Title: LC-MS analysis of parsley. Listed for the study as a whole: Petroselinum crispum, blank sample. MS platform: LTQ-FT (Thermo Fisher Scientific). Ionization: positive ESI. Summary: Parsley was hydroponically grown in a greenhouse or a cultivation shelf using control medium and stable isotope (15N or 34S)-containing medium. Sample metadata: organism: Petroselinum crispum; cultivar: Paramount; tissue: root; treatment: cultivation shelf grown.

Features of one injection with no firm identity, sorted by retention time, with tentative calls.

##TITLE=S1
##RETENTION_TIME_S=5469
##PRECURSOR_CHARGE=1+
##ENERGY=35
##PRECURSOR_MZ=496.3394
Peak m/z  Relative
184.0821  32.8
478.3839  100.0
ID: Ion formula probably C24H51NO7P+. A better scan would help confirm this. Much of the strong signal is not assigned to this ion.

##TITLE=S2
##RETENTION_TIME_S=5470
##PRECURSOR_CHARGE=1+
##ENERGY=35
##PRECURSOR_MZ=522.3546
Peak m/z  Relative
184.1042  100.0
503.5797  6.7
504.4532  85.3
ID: Ion formula probably C26H53NO7P+. A better scan would help confirm this. Much of the strong signal is not assigned to this ion.

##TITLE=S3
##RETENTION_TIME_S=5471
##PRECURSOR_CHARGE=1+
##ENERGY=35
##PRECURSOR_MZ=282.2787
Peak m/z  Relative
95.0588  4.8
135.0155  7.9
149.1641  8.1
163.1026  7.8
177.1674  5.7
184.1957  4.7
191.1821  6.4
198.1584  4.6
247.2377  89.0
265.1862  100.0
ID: Ion formula probably C18H36NO+. A better scan would help confirm this. Much of the strong signal is not assigned to this ion.

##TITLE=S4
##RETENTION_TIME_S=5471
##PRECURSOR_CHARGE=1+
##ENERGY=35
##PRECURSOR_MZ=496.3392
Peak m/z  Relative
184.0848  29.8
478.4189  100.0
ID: Ion formula probably C24H51NO7P+. A better scan would help confirm this. Much of the strong signal is not assigned to this ion.

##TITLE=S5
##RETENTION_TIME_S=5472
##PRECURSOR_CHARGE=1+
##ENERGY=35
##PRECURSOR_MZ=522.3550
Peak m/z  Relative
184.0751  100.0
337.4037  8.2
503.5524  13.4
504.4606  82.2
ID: Ion formula probably C26H53NO7P+. Confidence 0.74.
Peak assignments: 184.0751 C12H10NO+

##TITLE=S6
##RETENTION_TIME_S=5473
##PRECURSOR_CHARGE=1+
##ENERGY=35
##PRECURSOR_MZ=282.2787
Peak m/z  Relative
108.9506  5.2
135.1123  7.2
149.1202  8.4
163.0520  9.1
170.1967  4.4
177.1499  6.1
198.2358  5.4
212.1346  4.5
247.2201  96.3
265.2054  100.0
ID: Ion formula probably C18H36NO+. A better scan would help confirm this. Much of the strong signal is not assigned to this ion.

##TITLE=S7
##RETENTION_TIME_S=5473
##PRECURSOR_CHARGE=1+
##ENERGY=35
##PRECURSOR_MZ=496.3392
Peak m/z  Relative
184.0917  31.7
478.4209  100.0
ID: Ion formula probably C24H51NO7P+. A better scan would help confirm this. Much of the strong signal is not assigned to this ion.

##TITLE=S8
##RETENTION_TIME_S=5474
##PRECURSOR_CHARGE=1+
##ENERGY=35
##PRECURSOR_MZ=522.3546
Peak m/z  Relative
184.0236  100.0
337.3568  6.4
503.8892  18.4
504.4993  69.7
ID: Ion formula probably C26H53NO7P+. A better scan would help confirm this.

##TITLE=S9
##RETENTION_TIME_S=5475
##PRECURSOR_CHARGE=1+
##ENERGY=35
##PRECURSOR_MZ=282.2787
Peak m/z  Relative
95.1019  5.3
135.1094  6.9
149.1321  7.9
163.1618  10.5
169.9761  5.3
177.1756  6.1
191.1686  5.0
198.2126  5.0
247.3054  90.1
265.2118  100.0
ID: Ion formula probably C18H36NO+. A better scan would help confirm this. Much of the strong signal is not assigned to this ion.

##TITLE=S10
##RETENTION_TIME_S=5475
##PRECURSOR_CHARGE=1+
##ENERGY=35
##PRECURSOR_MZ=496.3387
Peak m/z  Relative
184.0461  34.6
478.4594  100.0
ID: Ion formula probably C24H51NO7P+. Much of the strong signal is not assigned to this ion.

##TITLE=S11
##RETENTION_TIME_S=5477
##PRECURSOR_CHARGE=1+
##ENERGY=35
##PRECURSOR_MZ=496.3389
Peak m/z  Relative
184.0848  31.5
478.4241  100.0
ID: Ion formula probably C24H51NO7P+. A better scan would help confirm this. Much of the strong signal is not assigned to this ion.

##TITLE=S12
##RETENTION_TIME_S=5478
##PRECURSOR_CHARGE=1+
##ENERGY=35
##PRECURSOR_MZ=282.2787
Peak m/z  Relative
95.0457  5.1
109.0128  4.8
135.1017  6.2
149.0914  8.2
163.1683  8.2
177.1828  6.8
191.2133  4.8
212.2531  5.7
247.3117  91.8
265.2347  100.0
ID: Ion formula probably C18H36NO+. Much of the strong signal is not assigned to this ion.

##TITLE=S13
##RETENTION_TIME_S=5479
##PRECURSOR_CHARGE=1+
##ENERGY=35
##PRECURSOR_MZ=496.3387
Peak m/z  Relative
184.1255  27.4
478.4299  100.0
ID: Ion formula probably C24H51NO7P+. A better scan would help confirm this. Much of the strong signal is not assigned to this ion.

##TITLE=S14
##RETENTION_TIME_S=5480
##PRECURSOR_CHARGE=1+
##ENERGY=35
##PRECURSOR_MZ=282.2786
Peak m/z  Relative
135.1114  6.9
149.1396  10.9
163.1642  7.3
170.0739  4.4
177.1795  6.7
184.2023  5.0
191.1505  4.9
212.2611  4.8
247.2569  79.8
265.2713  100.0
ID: Ion formula probably C18H36NO+. Much of the strong signal is not assigned to this ion.

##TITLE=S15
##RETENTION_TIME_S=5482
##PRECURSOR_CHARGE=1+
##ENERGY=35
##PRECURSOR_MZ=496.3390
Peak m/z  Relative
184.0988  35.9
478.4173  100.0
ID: Ion formula probably C24H51NO7P+. A better scan would help confirm this. Much of the strong signal is not assigned to this ion.

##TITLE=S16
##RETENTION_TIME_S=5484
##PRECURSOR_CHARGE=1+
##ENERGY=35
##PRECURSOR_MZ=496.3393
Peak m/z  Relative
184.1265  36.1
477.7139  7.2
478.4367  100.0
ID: Ion formula probably C24H51NO7P+. A better scan would help confirm this. Much of the strong signal is not assigned to this ion.

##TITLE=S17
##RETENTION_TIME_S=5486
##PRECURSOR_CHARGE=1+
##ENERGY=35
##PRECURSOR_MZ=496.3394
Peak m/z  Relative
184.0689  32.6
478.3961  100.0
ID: Ion formula probably C24H51NO7P+. Much of the strong signal is not assigned to this ion.

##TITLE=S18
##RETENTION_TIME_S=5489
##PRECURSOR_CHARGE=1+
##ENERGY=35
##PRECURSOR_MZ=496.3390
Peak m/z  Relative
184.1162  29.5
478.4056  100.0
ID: Ion formula probably C24H51NO7P+. A better scan would help confirm this. Much of the strong signal is not assigned to this ion.

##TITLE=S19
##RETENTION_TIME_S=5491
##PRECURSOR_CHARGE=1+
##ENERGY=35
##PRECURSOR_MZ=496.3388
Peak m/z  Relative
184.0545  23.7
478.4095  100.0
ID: Ion formula probably C24H51NO7P+. A better scan would help confirm this. Much of the strong signal is not assigned to this ion.

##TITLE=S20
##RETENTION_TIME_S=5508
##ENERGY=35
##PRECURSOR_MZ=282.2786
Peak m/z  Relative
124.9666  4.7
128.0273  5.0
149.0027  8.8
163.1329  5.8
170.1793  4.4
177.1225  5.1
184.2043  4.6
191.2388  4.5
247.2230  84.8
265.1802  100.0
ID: Ion formula probably C18H36NO+. A better scan would help confirm this. Much of the strong signal is not assigned to this ion.

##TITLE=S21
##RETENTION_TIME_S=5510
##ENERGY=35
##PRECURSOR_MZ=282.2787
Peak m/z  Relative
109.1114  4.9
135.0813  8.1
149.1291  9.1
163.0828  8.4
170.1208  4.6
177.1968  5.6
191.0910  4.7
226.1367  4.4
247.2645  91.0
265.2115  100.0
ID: Ion formula probably C18H36NO+. A better scan would help confirm this. Much of the strong signal is not assigned to this ion.

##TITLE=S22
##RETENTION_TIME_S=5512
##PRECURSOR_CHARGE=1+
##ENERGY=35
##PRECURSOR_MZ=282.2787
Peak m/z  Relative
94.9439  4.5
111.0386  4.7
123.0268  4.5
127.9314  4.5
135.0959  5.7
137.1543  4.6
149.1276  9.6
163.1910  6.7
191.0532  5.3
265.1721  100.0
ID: Ion formula probably C18H36NO+. A better scan would help confirm this. Much of the strong signal is not assigned to this ion.

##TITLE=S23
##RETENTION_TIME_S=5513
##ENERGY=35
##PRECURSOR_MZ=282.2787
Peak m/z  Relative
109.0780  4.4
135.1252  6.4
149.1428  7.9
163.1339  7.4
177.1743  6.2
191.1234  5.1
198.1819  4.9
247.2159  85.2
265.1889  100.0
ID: Ion formula probably C18H36NO+. Much of the strong signal is not assigned to this ion.

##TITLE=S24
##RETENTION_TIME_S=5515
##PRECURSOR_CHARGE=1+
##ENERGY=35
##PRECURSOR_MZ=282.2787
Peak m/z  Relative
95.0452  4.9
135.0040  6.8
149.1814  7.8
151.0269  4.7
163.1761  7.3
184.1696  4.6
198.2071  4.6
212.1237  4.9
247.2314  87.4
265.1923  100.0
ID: Ion formula probably C18H36NO+. A better scan would help confirm this. Much of the strong signal is not assigned to this ion.

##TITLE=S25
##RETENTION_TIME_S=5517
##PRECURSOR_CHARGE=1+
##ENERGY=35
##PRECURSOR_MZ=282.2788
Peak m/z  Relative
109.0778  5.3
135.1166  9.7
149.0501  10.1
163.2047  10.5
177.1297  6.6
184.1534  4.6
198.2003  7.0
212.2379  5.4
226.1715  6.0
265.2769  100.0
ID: Ion formula probably C18H36NO+. Confidence 0.81.
Peak assignments: 212.2379 C14H30N+; 135.1166 C10H15+

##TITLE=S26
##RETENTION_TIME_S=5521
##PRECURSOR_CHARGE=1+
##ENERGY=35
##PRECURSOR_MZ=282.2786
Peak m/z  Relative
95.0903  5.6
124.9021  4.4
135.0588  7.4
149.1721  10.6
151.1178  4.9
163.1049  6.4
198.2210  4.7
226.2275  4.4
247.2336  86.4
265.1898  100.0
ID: Ion formula probably C18H36NO+. Much of the strong signal is not assigned to this ion.

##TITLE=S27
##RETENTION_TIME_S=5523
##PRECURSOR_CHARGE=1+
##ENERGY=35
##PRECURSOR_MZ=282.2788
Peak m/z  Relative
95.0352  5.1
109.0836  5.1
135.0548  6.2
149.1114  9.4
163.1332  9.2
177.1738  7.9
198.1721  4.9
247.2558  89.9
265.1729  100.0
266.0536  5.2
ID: Ion formula probably C18H36NO+. Much of the strong signal is not assigned to this ion.

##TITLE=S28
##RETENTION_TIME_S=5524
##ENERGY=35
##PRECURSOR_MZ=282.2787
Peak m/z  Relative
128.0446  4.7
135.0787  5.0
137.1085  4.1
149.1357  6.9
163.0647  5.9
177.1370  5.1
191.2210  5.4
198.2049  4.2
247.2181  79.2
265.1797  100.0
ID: The ion is C18H36NO+. A better scan would help confirm this. Much of the strong signal is not assigned to this ion.

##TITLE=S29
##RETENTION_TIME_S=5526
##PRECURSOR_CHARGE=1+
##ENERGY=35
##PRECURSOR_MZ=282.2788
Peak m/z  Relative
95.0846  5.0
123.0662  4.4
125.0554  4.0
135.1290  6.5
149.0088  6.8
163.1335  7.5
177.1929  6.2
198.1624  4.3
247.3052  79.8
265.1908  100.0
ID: Ion formula probably C18H36NO+. Much of the strong signal is not assigned to this ion.

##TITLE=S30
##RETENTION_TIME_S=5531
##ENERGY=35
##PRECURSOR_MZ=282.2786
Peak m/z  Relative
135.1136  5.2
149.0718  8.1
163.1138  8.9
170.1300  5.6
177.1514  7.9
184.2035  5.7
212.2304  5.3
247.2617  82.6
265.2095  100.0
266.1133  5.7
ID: The ion is C18H36NO+. A better scan would help confirm this. Much of the strong signal is not assigned to this ion.

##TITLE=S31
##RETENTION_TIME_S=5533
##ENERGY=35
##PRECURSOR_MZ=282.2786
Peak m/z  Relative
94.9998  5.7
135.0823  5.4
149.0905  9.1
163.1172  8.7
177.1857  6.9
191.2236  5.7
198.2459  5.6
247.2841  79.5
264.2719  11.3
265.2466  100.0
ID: Ion formula probably C18H36NO+. A better scan would help confirm this. Much of the strong signal is not assigned to this ion.

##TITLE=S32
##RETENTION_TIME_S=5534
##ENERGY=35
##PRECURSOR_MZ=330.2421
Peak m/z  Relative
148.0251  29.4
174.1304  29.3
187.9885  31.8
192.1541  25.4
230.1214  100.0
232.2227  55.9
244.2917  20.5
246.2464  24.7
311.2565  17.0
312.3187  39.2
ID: Ion formula probably C21H32NO2+. A better scan would help confirm this. Much of the strong signal is not assigned to this ion.

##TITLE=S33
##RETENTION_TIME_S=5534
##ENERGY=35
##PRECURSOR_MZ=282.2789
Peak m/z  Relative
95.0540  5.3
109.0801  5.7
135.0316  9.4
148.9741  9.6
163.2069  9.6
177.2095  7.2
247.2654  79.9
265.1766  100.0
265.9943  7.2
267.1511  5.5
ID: Ion formula probably C18H36NO+. Much of the strong signal is not assigned to this ion.

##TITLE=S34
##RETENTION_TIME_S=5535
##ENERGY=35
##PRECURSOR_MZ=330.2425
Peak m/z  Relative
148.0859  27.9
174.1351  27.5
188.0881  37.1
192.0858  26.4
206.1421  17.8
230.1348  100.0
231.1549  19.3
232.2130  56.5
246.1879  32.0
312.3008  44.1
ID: Ion formula probably C21H32NO2+. Much of the strong signal is not assigned to this ion.
